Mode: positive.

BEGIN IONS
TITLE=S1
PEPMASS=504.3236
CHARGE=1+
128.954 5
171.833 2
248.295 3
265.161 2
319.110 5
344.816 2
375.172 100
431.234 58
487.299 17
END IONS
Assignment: Ion formula probably C29H47NO4P+. It comes off at 9.6 min.
Structure candidates for C29H43O4P [M+NH4]+, most likely first: 47% CC(C)(C)c1cc2c(c(C(C)(C)C)c1)OP(=O)(O)Oc1c(cc(C(C)(C)C)cc1C(C)(C)C)C2; 53% other
Peak assignments: m/z 431.234 C25H36O4P+ loss of C4H11N; m/z 375.172 C21H28O4P+; m/z 319.110 C17H20O4P+

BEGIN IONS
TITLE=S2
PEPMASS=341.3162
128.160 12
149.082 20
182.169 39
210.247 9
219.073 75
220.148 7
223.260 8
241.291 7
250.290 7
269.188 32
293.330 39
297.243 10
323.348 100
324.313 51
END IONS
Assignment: Ion formula probably C20H41N2O2+. This scan alone may not settle the call. Much of the strong signal is not assigned to this ion. It comes off at 10.7 min.

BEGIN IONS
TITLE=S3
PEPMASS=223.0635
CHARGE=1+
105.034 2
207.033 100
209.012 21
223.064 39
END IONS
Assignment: Reads as siloxane background ion. It comes off at 11.0 min.

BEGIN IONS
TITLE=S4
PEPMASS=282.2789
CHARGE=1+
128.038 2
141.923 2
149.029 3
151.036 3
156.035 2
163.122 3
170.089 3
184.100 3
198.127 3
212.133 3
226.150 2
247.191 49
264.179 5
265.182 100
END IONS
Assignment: The ion is C18H36NO+. This scan alone may not settle the call. Much of the strong signal is not assigned to this ion. It comes off at 10.7 min.

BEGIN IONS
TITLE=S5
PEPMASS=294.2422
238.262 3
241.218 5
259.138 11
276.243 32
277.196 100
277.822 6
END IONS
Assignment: The ion is C18H32NO2+. This scan alone may not settle the call. Much of the strong signal is not assigned to this ion. It comes off at 10.3 min.

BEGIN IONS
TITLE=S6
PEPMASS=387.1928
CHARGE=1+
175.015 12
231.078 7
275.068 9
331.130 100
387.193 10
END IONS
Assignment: Precursor loses C4H8 to 331.130. Formula candidates: C19H32O6P+ 0.58; C24H28NaO3+ 0.09. If C19H32O6P+: main product ions: 331.130 C15H24O6P+, 275.068 C11H16O6P+, 231.078 C10H16O4P+, 175.015 C6H8O4P+. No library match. It comes off at 9.7 min.

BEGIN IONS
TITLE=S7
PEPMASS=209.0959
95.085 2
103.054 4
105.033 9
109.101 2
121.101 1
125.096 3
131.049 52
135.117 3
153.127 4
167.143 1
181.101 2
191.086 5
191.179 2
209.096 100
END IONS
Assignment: [M+H]+ of C15H12O, probably Chalcone, O=C(C=Cc1ccccc1)c1ccccc1. It comes off at 10.9 min.
Structure candidates for C15H12O [M+H]+, most likely first: 86% Chalcone, O=C(C=Cc1ccccc1)c1ccccc1; 14% other
Peak assignments: m/z 209.096 C15H13O+ precursor; m/z 191.086 C15H11+ loss of H2O; m/z 181.101 C14H13+ loss of CO; m/z 131.049 C9H7O+ loss of C6H6; m/z 105.033 C7H5O+ benzoyl; m/z 103.054 C8H7+ from *C=Cc1ccccc1

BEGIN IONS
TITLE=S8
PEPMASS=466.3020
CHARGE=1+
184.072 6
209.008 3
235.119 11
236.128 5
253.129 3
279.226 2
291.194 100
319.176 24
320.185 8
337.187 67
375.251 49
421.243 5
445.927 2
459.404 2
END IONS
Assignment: Formula: undetermined. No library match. It comes off at 11.1 min.

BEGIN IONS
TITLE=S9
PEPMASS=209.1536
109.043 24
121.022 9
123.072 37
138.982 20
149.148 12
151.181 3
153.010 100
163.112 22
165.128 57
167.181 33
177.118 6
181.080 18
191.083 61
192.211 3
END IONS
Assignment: The ion is C13H21O2+. This scan alone may not settle the call. Much of the strong signal is not assigned to this ion. It comes off at 9.4 min.

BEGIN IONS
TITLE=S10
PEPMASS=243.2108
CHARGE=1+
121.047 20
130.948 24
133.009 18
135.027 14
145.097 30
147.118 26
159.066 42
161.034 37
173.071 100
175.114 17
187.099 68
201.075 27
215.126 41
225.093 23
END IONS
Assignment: The ion is C18H27+. This scan alone may not settle the call. Much of the strong signal is not assigned to this ion. It comes off at 10.5 min.

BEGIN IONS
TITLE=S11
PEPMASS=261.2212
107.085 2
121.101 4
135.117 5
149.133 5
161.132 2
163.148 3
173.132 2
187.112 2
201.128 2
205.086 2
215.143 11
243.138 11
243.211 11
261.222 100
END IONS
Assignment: The ion is C18H29O+. It comes off at 9.9 min.
Peak assignments: m/z 261.222 C18H29O+ precursor; m/z 243.211 C18H27+ loss of H2O; m/z 173.132 C13H17+ loss of C5H12O; m/z 163.148 C12H19+ loss of C6H10O; m/z 161.132 C12H17+; m/z 149.133 C11H17+; m/z 135.117 C10H15+; m/z 121.101 C9H13+; m/z 107.085 C8H11+

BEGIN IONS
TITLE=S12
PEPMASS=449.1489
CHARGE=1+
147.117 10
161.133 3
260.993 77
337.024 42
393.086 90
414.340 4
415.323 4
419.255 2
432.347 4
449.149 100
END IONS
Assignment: Precursor loses C4H8 to 393.086. Formula candidates: C20H25N4O6S+ 0.59. If right, neutral C20H24N4O6S, [M+H]+. If C20H25N4O6S+: main product ions: 393.086 C16H17N4O6S+, 337.024 C12H9N4O6S+, 260.993 C6H5N4O6S+, 147.117 C11H15+. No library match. It comes off at 11.2 min.

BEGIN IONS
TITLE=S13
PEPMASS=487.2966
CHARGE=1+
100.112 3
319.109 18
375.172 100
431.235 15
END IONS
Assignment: [M+H]+ of C29H43O4P; best candidate, uncertain: CC(C)(C)c1cc2c(c(C(C)(C)C)c1)OP(=O)(O)Oc1c(cc(C(C)(C)C)cc1C(C)(C)C)C2. Class: Organic phosphoric acids and derivatives. It comes off at 9.6 min.
Structure candidates for C29H43O4P [M+H]+, most likely first: 52% CC(C)(C)c1cc2c(c(C(C)(C)C)c1)OP(=O)(O)Oc1c(cc(C(C)(C)C)cc1C(C)(C)C)C2; 4% CC(C)(C)c1ccc2c(C(C)(C)C)c1Cc1c(C(C)(C)C)ccc(c1C(C)(C)C)OP(=O)(O)O2; 4% COP1(=O)Oc2c(cc(C(C)(C)C)cc2C(C)(C)C)-c2cc(C(C)(C)C)cc(C(C)(C)C)c2O1; 4% CC(C)(C)c1cc2c(c(C(C)(C)C)c1)Cc1c(cc(C(C)(C)C)cc1C(C)(C)C)OP(=O)(O)O2; 36% other
Peak assignments: m/z 431.235 C25H36O4P+ loss of C4H8; m/z 375.172 C21H28O4P+; m/z 319.109 C17H20O4P+

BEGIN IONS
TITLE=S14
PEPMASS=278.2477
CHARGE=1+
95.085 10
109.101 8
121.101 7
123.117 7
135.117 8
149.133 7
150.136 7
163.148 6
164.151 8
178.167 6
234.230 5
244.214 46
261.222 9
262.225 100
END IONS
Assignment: The ion is C18H32NO+. This scan alone may not settle the call. Much of the strong signal is not assigned to this ion. It comes off at 11.0 min.

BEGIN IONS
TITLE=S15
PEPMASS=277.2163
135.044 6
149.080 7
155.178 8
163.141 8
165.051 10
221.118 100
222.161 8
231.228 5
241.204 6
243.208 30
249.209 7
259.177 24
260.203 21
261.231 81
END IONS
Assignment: Ion formula probably C18H29O2+. This scan alone may not settle the call. Much of the strong signal is not assigned to this ion. It comes off at 10.8 min.

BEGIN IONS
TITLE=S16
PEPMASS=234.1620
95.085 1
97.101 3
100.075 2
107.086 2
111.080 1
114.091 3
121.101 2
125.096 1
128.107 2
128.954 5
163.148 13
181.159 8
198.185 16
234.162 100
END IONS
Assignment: Tentatively 12-chlorododecanamide, NC(=O)CCCCCCCCCCCCl or a related isomer (C12H24ClNO, [M+H]+). This scan alone may not settle the call. It comes off at 10.2 min.
Structure candidates for C12H24ClNO [M+H]+, most likely first: 62% 12-chlorododecanamide, NC(=O)CCCCCCCCCCCCl; 38% other
Peak assignments: m/z 234.162 C12H25ClNO+ precursor; m/z 198.185 C12H24NO+ loss of HCl; m/z 128.107 C7H14NO+; m/z 125.096 C8H13O+; m/z 121.101 C9H13+; m/z 114.091 C6H12NO+; m/z 111.080 C7H11O+; m/z 107.086 C8H11+; m/z 100.075 C5H10NO+; m/z 97.101 C7H13+; m/z 95.085 C7H11+

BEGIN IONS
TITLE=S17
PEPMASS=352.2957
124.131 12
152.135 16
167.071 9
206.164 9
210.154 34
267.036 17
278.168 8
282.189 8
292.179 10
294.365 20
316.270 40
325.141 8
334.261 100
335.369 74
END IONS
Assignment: Ion formula probably C20H38N3O2+. It comes off at 10.8 min.

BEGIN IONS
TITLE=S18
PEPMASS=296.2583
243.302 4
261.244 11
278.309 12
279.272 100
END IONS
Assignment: Ion formula probably C18H34NO2+. Much of the strong signal is not assigned to this ion. It comes off at 10.6 min.

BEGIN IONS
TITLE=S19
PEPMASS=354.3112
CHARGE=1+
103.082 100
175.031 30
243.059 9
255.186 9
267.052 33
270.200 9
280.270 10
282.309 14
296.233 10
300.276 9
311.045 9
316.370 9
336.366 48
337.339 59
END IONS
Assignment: Reads as siloxane background ion. This scan alone may not settle the call. It comes off at 10.9 min.

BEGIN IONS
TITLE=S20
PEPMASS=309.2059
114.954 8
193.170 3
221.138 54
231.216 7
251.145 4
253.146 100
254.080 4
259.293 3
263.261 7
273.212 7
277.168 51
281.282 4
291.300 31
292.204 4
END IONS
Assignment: The ion is C18H29O4+. This scan alone may not settle the call. Much of the strong signal is not assigned to this ion. It comes off at 11.3 min.

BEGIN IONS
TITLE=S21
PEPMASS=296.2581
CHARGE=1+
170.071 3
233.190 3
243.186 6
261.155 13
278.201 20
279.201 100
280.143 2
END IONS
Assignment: Ion formula probably C18H34NO2+. Much of the strong signal is not assigned to this ion. It comes off at 9.7 min.

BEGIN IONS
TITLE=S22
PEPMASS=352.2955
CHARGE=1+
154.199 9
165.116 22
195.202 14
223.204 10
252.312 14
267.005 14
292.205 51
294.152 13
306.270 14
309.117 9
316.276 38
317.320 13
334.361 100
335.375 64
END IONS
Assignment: Ion formula probably C20H38N3O2+. This scan alone may not settle the call. It comes off at 9.8 min.

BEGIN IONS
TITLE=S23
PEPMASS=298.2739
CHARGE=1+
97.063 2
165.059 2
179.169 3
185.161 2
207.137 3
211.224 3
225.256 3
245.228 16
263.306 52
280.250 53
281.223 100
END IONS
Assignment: Ion formula probably C18H36NO2+. Much of the strong signal is not assigned to this ion. It comes off at 10.1 min.

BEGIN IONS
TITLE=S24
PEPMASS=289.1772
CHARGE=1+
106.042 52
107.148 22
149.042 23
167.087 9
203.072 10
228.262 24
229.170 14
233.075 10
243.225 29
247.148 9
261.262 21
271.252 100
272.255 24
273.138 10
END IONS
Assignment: Ion formula probably C16H26NaO3+. This ion alone may not settle the call. It comes off at 9.5 min.

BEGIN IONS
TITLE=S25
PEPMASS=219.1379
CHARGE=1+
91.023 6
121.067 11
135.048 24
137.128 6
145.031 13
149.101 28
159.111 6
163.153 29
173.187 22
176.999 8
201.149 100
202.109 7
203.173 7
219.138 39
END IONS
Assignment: The ion is C14H19O2+. This scan alone may not settle the call. Much of the strong signal is not assigned to this ion. It comes off at 9.4 min.

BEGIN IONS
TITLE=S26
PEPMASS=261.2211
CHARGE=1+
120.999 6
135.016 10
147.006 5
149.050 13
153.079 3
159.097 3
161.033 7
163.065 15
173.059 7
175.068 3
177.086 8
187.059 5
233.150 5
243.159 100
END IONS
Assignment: Ion formula probably C18H29O+. This scan alone may not settle the call. Much of the strong signal is not assigned to this ion. It comes off at 10.9 min.

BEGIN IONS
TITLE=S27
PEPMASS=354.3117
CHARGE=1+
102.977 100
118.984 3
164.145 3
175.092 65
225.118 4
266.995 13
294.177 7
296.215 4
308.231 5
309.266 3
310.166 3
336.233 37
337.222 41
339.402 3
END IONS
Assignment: Reads as siloxane background ion. This scan alone may not settle the call. It comes off at 9.9 min.

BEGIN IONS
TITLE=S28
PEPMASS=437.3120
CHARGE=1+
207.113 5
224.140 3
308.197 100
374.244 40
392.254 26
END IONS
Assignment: Precursor loses C2H7N to 392.254. Formula candidates: C23H41N4O4+ 0.79. If right, neutral C23H40N4O4, [M+H]+. If C23H41N4O4+: assigned ions: 392.254 C21H34N3O4+, 374.244 C21H32N3O3+, 308.197 C16H26N3O3+, 207.113 C11H15N2O2+. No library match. It comes off at 10.7 min.

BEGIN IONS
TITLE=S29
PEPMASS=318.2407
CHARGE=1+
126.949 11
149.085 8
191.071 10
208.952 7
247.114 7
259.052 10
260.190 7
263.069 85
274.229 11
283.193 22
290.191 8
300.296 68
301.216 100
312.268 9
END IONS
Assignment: The ion is C18H33NNaO2+. This ion alone may not settle the call. It comes off at 9.6 min.

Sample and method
Organism: Homo sapiens
Mass spectrometer: LTQ Orbitrap Velos
Preparation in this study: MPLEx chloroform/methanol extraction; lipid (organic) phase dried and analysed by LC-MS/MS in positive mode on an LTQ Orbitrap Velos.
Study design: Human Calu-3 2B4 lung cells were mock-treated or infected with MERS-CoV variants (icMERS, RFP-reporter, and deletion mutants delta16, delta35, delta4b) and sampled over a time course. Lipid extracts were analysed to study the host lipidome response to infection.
Time: 3 hours
Method: lipidomics, positive mode
Treatment: MERS-CoV delta4b mutant infection
Material: Calu-3 2B4 cells
Project: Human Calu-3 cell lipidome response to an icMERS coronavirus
